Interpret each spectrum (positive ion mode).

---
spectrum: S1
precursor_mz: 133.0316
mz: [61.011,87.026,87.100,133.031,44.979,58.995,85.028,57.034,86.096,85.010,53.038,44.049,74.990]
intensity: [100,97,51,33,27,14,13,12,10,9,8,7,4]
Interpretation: Mass differences fit CH2O2 to 87.026. Fragments with one fitting formula: 85.028 C4H5O2+, 57.034 C3H5O+, 53.038 C4H5+. The spectrum may be mixed. Retention 17.7 min. CE 50.

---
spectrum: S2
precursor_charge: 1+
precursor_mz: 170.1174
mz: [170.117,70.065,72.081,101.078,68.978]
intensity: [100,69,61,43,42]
ann: ["precursor","C4H8N+","C4H10N+",null,null]
Interpretation: Likely formula C9H15NO2 ([M+H]+, ion C9H16NO2+). Retention 17.7 min. CE 50.

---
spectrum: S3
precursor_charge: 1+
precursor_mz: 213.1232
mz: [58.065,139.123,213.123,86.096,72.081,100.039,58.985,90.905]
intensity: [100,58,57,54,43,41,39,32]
ann: ["C3H8N+","C8H15N2+","precursor","C5H12N+","C4H10N+","C4H6NO2+",null,null]
Interpretation: Best ion formula, uncertain: C10H17N2O3+. Retention 17.7 min. CE 50.

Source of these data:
MS platform: Thermo Orbitrap Exploris 240
Sample: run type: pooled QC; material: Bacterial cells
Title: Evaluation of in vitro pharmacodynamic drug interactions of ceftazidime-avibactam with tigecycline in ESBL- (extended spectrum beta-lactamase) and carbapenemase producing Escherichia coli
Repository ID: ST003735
